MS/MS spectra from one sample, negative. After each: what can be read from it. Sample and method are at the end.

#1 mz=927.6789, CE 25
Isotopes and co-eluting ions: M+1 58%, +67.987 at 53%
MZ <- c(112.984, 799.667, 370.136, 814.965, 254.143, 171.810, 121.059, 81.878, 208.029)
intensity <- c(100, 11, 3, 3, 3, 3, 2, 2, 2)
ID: The ion is C49H97N2NaO10P-. Another ion of the same compound would help confirm this. tR 723 s.

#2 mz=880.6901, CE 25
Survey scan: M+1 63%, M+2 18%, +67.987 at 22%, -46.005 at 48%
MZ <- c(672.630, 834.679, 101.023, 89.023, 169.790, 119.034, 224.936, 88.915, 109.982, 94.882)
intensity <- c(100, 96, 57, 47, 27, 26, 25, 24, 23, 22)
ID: Ion formula probably C51H94NO10-. Some main peaks are unassigned, so the spectrum may be mixed. tR 724 s.

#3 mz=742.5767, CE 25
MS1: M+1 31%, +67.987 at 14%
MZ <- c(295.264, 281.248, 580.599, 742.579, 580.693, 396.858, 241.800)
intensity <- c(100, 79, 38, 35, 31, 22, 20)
label <- c("C19H35O2-", "C18H33O2-", NA, "precursor", NA, NA, NA)
ID: Likely formula C42H82NO7P ([M-H]-, ion C42H81NO7P-). This scan alone may not settle the call. tR 725 s.

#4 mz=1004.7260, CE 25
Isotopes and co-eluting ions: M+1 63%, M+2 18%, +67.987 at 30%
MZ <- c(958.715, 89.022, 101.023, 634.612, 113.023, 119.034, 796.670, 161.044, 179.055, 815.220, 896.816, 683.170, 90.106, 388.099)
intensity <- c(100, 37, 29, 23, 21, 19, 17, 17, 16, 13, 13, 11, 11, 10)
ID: The ion is C54H102NO15-. tR 726 s.

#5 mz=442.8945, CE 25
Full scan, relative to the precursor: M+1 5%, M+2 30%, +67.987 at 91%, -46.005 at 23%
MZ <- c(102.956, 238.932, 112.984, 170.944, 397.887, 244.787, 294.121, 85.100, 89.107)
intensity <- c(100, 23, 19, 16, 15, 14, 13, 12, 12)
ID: Reads as inorganic or metal-containing ion. tR 728 s.

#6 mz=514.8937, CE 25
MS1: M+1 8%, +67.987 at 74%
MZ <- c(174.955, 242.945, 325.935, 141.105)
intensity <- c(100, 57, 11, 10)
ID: Reads as inorganic or metal-containing ion. tR 728 s.

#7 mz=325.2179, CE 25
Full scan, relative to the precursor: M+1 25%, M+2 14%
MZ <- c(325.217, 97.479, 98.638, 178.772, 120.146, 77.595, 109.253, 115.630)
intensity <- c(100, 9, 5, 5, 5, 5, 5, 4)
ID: The ion is C22H29O2-. This scan alone may not settle the call. tR 731 s.

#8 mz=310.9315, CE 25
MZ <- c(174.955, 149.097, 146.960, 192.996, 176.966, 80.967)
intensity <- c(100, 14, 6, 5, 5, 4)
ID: Reads as inorganic or metal-containing ion. The spectrum may be mixed. tR 731 s.

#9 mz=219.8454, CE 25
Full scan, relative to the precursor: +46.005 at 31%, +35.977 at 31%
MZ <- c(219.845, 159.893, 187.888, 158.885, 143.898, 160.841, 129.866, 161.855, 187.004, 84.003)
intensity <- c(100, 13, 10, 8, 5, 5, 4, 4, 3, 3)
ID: Reads as inorganic or metal-containing ion. tR 731 s.

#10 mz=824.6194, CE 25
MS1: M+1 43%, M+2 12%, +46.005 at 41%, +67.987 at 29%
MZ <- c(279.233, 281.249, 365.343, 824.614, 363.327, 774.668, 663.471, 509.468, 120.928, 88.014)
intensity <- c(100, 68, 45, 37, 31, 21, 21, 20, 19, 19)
label <- c("C18H31O2-", "C18H33O2-", "C24H45O2-", "precursor", "C24H43O2-", NA, NA, NA, NA, NA)
ID: Likely formula C47H88NO8P ([M-H]-, ion C47H87NO8P-). tR 733 s.

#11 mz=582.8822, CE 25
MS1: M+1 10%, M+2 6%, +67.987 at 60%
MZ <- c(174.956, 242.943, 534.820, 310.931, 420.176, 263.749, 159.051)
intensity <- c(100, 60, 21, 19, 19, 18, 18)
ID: Reads as inorganic or metal-containing ion. This scan alone may not settle the call. tR 733 s.

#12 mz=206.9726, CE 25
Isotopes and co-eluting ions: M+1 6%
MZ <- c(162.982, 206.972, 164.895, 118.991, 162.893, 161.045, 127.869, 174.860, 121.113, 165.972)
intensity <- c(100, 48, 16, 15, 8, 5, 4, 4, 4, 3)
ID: Reads as inorganic or metal-containing ion. tR 735 s.

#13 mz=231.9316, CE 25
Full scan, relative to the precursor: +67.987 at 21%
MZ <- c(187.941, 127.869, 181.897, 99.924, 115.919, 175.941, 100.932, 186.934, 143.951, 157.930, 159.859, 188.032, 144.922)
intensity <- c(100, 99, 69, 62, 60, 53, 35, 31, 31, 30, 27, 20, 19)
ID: Reads as inorganic or metal-containing ion. tR 735 s.

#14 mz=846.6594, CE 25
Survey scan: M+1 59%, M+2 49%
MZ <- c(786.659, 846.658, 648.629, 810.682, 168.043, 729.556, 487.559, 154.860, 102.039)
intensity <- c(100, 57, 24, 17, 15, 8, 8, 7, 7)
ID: Ion formula probably C48H93ClNO8-. tR 736 s.

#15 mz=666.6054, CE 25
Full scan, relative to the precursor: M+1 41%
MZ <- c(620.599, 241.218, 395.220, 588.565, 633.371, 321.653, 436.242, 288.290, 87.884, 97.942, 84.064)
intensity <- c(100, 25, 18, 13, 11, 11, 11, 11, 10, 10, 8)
label <- c("C40H78NO3- (loss of CH2O2)", "C15H29O2-", NA, NA, NA, NA, NA, "C17H38NO2-", NA, NA, NA)
ID: Ion formula probably C41H80NO5-. tR 736 s.

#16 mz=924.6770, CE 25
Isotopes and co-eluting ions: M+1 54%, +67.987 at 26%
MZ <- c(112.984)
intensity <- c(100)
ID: Ion formula probably C50H95NNaO12-. Another ion of the same compound would help confirm this. tR 736 s.

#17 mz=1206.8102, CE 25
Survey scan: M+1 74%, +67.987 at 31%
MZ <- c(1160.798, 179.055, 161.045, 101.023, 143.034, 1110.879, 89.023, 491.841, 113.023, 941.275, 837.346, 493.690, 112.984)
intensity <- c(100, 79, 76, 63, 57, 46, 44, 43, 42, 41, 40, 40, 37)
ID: Ion formula probably C63H116NO20-. tR 736 s.

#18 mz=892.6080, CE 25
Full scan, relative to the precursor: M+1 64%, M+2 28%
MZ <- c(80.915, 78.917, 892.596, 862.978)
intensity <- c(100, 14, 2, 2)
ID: Ion formula probably C50H87NO10P-. Some main peaks are unassigned, so the spectrum may be mixed. tR 738 s.

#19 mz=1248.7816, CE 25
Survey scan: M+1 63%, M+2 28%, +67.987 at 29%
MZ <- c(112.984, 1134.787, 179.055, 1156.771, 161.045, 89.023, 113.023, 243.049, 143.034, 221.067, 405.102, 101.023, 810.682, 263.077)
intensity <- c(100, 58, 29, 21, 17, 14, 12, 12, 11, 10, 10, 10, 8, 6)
label <- c(NA, NA, "C6H11O6-", NA, "C6H9O5-", NA, "C3H6NaO3-", "C8H12NaO7-", NA, "C8H13O7-", "C14H22NaO12-", "C2H6NaO3-", NA, "C10H15O8-")
ID: The ion is C62H115NNaO22-. Another ion of the same compound would help confirm this. tR 739 s.

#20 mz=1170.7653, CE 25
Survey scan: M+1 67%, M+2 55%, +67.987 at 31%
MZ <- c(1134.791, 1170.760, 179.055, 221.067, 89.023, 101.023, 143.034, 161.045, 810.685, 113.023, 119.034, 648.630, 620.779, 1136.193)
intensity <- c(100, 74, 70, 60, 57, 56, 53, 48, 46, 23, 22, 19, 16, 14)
label <- c("C60H112NO18- (loss of HCl)", "precursor", "C6H11O6-", "C8H13O7-", NA, NA, "C6H7O4-", "C6H9O5-", NA, NA, NA, NA, NA, NA)
ID: [M+Cl]- of C60H113NO18; a weak lead is CCCCCCCCCCCCCC=CC(O)C(COC1OC(COC2OC(CO)C(OC3OC(CO)C(O)C(O)C3O)C(O)C2O)C(O)C(O)C1O)NC(=O)CCCCCCCCCCCCCCCCCCCCCCC or something close to it. tR 739 s.
Possible structures for C60H113NO18 [M+Cl]- (probability): CCCCCCCCCCCCCC=CC(O)C(COC1OC(CO)C(OC2OC(CO)C(OC3OC(CO)C(O)C(O)C3O)C(O)C2O)C(O)C1O)NC(=O)CCCCCCCCCCCCCCCCCCCCCCC (0.13) | CCCCCCCCCCCCCC=CC(O)C(COC1OC(COC2OC(CO)C(OC3OC(CO)C(O)C(O)C3O)C(O)C2O)C(O)C(O)C1O)NC(=O)CCCCCCCCCCCCCCCCCCCCCCC (0.09) | other (0.78)

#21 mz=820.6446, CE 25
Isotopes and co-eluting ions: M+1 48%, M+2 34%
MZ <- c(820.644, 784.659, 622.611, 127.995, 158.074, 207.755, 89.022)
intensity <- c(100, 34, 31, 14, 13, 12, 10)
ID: Ion formula probably C45H91NO9P-. This scan alone may not settle the call. tR 739 s.

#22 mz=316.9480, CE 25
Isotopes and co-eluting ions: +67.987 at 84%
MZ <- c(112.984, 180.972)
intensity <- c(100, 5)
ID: Reads as inorganic or metal-containing ion. tR 740 s.

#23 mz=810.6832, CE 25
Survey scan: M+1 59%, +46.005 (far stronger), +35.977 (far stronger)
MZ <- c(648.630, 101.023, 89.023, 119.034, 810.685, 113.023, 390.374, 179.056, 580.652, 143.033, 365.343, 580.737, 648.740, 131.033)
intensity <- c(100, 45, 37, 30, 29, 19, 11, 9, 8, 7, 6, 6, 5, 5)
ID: [M-H]- of HexCer 42:1;O2, C48H93NO8. tR 740 s.

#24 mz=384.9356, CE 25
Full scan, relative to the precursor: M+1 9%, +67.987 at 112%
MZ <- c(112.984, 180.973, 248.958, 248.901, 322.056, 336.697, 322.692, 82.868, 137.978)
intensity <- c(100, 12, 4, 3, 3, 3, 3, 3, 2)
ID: Likely salt cluster ion: C6O6F9Na2-. tR 740 s.

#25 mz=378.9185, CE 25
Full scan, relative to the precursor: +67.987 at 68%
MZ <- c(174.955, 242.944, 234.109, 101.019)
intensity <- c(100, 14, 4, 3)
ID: Reads as inorganic or metal-containing ion. tR 741 s.

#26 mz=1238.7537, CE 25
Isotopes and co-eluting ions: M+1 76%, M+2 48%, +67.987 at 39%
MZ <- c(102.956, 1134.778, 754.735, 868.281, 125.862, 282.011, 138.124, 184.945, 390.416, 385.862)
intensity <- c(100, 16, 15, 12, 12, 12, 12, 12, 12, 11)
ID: Ion formula probably C61H114ClNNaO20-. Another ion of the same compound would help confirm this. tR 741 s.

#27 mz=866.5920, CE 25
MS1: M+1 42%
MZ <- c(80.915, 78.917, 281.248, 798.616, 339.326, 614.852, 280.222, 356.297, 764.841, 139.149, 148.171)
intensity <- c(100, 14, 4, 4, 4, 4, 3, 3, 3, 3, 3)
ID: Ion formula probably C48H85NO10P-. This scan alone may not settle the call. Some main peaks are unassigned, so the spectrum may be mixed. tR 741 s.

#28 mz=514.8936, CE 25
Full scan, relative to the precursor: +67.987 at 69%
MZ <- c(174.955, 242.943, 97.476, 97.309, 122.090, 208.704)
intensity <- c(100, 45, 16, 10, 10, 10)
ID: Reads as inorganic or metal-containing ion. This scan alone may not settle the call. tR 741 s.

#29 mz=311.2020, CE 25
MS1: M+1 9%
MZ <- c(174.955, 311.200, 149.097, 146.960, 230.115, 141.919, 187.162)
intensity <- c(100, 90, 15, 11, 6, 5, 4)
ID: Ion formula probably C21H27O2-. Some main peaks are unassigned, so the spectrum may be mixed. tR 742 s.

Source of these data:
Organism or sample type: Homo sapiens
Mass spectrometer: Thermo Q Exactive Orbitrap
Study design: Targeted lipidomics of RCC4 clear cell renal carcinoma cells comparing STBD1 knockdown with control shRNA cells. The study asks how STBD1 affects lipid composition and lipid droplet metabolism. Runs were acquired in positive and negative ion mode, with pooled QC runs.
This injection: material: renal cancer cells; extract: methanol-chloroform lipid extraction; medium: DMEM with 10% fetal bovine serum; method: negative ion mode; genotype: STBD1 knockdown (shSTBD1); strain: RCC4
Data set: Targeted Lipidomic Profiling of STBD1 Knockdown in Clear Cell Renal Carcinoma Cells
